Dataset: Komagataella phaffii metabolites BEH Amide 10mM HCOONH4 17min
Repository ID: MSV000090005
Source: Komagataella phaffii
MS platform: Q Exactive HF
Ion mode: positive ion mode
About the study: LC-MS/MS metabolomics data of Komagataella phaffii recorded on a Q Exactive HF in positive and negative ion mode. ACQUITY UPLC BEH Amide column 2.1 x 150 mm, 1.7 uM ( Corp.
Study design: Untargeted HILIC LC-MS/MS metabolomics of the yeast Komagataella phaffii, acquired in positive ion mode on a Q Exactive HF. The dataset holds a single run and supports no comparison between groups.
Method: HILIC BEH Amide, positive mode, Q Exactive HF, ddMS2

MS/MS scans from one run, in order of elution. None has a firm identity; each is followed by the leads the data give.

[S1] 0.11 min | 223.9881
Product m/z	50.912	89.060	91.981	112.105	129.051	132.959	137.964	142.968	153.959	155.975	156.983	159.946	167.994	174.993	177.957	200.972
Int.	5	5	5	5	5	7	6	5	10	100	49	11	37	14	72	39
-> Reads as inorganic or metal-containing ion. (p = 0.80)

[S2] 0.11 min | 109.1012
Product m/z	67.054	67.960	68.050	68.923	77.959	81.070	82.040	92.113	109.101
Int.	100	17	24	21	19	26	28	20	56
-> Composition C8H13+; not identified further. May be an in-source fragment.

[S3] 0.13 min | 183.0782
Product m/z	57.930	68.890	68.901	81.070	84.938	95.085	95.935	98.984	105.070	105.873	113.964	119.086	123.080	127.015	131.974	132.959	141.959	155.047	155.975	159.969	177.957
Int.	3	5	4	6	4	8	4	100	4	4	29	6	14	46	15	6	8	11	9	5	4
annotation	-	-	-	C6H9+	-	-	-	H4O4P+	-	-	-	-	-	C2H8O4P+	-	-	-	C4H12O4P+	-	-	-
-> Tentatively Triethyl phosphate, CCOP(=O)(OCC)OCC (C6H15O4P, [M+H]+). The call may need more than this one scan. (p = 0.68).
Chance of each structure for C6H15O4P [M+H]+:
- Triethyl phosphate, CCOP(=O)(OCC)OCC 68%
- not listed 32%

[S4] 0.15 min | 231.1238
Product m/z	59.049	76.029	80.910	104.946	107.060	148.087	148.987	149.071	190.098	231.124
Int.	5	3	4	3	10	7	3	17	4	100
annotation	C3H7O+	-	-	-	C6H7N2+	C8H10N3+	-	C8H9N2O+	C10H12N3O+	C12H15N4O+ (precursor)
-> Ion C12H15N4O+, likely [M+H]+ of C12H14N4O; structure open. (p = 0.80)

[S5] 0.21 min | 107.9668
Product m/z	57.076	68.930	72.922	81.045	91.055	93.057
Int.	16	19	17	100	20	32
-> Unassigned.

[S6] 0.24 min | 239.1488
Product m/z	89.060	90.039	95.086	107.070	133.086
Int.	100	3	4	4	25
annotation	C4H9O2+	-	C7H11+	C4H11O3+	C6H13O3+
-> [M+H]+ of C10H22O6; probably pentaethylene glycol, OCCOCCOCCOCCOCCO or a near isomer. Class: Organooxygen compounds. (p = 0.80).
Chance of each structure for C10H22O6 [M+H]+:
- pentaethylene glycol, OCCOCCOCCOCCOCCO 44%
- not listed 56%

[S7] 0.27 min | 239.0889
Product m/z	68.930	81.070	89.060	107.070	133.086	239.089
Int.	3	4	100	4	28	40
annotation	-	-	C4H9O2+	-	C6H13O3+	C10H16NaO5+ (precursor)
-> Ion formula probably C10H16NaO5+. The call may need more than this one scan. (p = 0.55)

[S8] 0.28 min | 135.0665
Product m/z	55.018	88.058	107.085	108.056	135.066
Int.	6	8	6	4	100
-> Ion formula probably C6H7N4+.

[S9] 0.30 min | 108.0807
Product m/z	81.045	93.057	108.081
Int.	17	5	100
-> Ion C7H10N+, likely [M+H]+ of C7H9N; structure open.

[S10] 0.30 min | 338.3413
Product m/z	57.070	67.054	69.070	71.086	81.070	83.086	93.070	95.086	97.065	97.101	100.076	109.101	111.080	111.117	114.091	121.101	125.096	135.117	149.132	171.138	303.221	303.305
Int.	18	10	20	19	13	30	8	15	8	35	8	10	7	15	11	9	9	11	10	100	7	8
annotation	C4H9+	C5H7+	C5H9+	C5H11+	C6H9+	C6H11+	C7H9+	C7H11+	C6H9O+	C7H13+	C5H10NO+	C8H13+	C7H11O+	C8H15+	C6H12NO+	C9H13+	C8H13O+	C10H15+	C11H17+	-	-	C22H39+
-> Composition C22H44NO+; not identified further. (p = 0.99)

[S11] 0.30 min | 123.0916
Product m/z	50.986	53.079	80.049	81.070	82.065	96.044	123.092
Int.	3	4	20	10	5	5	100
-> Tentative formulas, best first: C7H11N2+ (score 0.63, explains 62%). The first would be C7H10N2 as [M+H]+. Under C7H11N2+: fragment formulas: 82.065 C5H8N+, 81.070 C6H9+, 80.049 C5H6N+.

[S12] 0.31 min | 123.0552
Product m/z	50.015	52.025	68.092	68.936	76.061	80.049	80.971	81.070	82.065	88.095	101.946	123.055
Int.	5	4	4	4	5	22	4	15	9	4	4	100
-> Tentatively Nicotinamide, NC(=O)c1cccnc1 (C6H6N2O, [M+H]+).

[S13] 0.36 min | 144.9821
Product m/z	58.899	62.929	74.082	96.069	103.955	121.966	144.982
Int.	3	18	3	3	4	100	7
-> Reads as inorganic or metal-containing ion. (p = 0.80)

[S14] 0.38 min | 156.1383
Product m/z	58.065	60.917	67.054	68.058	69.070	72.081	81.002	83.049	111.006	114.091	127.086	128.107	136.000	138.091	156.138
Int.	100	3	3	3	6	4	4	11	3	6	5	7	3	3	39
annotation	C3H8N+	-	-	-	C5H9+	C4H10N+	-	C5H7O+	-	C6H12NO+	-	C7H14NO+	-	-	C9H18NO+ (precursor)
-> [M+H]+ of C9H17NO; a weak lead is Triacetonamine, CC1(C)CC(=O)CC(C)(C)N1 or something close to it. (p = 0.65).
Chance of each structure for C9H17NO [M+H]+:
- Triacetonamine, CC1(C)CC(=O)CC(C)(C)N1 41%
- not listed 59%

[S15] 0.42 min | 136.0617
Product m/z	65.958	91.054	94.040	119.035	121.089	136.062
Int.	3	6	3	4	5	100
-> Composition C5H6N5+; not identified further.

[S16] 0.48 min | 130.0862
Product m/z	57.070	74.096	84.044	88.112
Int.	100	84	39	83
annotation	C4H9+	C4H12N+	C4H6NO+	-
-> Ion C6H12NO2+, likely [M+H]+ of C6H11NO2; structure open. (p = 0.85)

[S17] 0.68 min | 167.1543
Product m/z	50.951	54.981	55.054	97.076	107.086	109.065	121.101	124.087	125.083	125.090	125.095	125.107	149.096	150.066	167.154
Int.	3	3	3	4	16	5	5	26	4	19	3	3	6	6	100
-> Ion formula probably C10H19N2+. The call may need more than this one scan.

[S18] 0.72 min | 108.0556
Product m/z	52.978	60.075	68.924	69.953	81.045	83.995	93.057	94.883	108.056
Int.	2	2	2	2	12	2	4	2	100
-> Ion C5H6N3+, likely [M+H]+ of C5H5N3; structure open.

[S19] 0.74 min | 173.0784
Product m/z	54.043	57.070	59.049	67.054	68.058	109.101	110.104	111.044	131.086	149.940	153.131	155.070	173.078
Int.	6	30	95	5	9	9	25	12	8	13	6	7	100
annotation	-	C4H9+	C3H7O+	C5H7+	-	-	-	-	-	-	-	-	C6H14NaO4+ (precursor)
-> Ion formula probably C6H14NaO4+. (p = 0.66)

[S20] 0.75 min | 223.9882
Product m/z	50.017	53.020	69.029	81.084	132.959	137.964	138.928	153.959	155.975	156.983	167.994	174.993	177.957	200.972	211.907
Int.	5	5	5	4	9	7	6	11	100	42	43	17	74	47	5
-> Reads as inorganic or metal-containing ion. (p = 0.80)

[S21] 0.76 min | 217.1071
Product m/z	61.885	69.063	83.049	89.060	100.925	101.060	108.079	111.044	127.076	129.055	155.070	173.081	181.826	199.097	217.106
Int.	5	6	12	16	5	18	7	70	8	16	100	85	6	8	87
annotation	-	-	C5H7O+	C4H9O2+	-	C5H9O2+	-	C6H7O2+	C7H11O2+	C6H9O3+	C8H11O3+	C8H13O4+	-	C10H15O4+	C10H17O5+ (precursor)
-> [M+H]+ of C10H16O5; a weak lead is Lactone G (AA-DEG), O=C1CCCCC(=O)OCCOCCO1 or something close to it. (p = 0.61).
Chance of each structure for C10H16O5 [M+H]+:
- Lactone G (AA-DEG), O=C1CCCCC(=O)OCCOCCO1 31%
- not listed 69%

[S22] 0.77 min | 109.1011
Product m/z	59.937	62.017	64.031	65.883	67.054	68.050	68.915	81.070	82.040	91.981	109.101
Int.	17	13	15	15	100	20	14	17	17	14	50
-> Composition C8H13+; not identified further. This scan alone may not settle the call.
